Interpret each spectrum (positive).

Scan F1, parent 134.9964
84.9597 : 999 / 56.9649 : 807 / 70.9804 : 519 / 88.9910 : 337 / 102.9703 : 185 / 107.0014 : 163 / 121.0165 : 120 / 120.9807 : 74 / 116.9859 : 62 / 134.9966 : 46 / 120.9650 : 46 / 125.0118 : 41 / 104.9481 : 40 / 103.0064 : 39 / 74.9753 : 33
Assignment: Likely calcium adduct ion: CaC2H7O4+. Retention 24.6 min.

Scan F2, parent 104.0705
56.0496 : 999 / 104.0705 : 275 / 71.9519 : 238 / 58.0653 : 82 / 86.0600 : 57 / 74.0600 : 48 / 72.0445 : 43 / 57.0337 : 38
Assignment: Likely formula C4H9NO2 ([M+H]+, ion C4H10NO2+). Retention 24.6 min.
Peak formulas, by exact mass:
  104.0705 C4H10NO2+ (precursor)
  86.0600 C4H8NO+ (H2O lost)
  74.0600 C3H8NO+ (CH2O lost)
  72.0445 C3H6NO+ (CH4O lost)
  58.0653 C3H8N+ (CH2O2 lost)
  56.0496 C3H6N+ (CH4O2 lost)

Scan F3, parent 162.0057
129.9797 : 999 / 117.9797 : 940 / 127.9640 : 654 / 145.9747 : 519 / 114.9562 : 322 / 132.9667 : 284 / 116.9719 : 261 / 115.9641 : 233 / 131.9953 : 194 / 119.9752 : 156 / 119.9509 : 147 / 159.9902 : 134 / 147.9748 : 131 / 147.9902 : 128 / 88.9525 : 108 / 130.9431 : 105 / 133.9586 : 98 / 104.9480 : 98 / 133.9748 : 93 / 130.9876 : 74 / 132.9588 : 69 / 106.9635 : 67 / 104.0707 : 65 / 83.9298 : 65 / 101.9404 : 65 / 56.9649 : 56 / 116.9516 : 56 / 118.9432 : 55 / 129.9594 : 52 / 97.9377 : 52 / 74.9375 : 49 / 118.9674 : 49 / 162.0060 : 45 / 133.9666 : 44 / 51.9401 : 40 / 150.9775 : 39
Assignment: Reads as inorganic or metal-containing ion. Retention 24.6 min.

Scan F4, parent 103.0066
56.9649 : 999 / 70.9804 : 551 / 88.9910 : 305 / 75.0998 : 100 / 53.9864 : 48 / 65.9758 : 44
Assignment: Likely calcium adduct ion: CaC2H7O2+. Retention 24.6 min.

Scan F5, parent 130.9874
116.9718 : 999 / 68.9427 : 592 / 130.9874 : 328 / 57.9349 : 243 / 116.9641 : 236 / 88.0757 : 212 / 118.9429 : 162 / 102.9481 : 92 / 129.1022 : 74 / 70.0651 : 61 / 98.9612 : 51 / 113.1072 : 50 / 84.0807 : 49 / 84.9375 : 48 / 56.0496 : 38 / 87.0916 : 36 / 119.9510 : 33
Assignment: Reads as inorganic or metal-containing ion. Retention 24.6 min.

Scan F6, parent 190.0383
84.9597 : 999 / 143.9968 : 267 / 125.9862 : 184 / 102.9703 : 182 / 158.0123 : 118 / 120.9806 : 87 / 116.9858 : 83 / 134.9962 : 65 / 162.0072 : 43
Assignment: Likely calcium adduct ion: CaC5H12NO4+. Retention 24.7 min.

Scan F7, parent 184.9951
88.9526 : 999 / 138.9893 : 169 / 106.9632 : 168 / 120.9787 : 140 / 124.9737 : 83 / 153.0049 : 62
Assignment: Reads as inorganic or metal-containing ion. Retention 24.7 min.

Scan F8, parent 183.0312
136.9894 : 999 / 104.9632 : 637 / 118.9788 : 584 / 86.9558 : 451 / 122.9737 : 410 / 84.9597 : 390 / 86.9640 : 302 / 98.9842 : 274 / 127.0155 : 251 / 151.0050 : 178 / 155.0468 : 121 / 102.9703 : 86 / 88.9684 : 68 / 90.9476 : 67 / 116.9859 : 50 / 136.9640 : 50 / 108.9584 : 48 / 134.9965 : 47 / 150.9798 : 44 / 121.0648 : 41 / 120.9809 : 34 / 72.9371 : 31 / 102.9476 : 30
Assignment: Reads as inorganic or metal-containing ion. Retention 24.7 min.

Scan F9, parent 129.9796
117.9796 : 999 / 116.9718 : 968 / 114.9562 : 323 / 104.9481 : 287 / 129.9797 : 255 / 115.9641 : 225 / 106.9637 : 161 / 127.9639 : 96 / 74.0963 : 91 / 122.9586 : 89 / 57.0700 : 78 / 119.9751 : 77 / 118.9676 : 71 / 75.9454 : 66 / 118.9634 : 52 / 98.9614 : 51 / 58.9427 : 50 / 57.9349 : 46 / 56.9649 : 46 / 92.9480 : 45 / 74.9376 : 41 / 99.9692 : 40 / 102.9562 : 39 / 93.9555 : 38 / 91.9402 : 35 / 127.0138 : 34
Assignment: Reads as inorganic or metal-containing ion. Retention 24.7 min.

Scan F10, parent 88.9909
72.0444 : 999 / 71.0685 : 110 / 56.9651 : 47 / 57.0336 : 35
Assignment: Reads as inorganic or metal-containing ion. This scan alone may not settle the call. Retention 24.7 min.

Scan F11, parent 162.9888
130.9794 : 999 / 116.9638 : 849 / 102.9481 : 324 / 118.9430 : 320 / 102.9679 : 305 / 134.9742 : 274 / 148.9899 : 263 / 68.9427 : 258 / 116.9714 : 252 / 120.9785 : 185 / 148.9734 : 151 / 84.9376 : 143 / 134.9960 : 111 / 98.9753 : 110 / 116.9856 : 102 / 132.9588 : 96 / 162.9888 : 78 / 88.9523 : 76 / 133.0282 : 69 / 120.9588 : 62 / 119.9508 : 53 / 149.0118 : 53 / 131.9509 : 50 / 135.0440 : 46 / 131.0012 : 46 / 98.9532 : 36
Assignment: Reads as inorganic or metal-containing ion. Retention 24.7 min.

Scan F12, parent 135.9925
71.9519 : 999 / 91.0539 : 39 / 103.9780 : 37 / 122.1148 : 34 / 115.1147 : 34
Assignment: Reads as inorganic or metal-containing ion. This scan alone may not settle the call. Retention 24.7 min.

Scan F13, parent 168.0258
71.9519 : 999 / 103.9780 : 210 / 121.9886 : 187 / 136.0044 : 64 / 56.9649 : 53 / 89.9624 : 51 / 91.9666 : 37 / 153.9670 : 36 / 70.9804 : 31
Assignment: Reads as inorganic or metal-containing ion. Retention 24.7 min.

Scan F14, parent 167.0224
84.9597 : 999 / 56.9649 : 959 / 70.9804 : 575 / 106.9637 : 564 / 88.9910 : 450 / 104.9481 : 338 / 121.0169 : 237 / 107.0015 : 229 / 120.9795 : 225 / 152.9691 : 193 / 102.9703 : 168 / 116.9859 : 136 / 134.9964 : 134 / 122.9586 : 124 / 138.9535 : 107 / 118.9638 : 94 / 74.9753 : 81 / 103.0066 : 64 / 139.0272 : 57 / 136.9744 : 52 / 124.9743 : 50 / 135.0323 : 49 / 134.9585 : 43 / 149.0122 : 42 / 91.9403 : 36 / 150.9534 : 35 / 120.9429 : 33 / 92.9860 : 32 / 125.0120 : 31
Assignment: Reads as inorganic or metal-containing ion. Retention 24.7 min.

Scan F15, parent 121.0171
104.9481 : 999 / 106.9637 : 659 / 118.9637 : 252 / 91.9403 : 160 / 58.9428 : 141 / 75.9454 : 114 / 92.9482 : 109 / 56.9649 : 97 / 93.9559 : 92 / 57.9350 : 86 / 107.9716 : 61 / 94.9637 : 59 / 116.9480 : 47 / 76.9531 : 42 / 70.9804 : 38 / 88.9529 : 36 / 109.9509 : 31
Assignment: Reads as inorganic or metal-containing ion. Retention 24.7 min.

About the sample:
Mass spectrometer: Q Exactive HF
Material: river surface water
Method: LC-HRMS Q Exactive HF, positive mode
Setting: river, Luxembourg monitoring
Extract: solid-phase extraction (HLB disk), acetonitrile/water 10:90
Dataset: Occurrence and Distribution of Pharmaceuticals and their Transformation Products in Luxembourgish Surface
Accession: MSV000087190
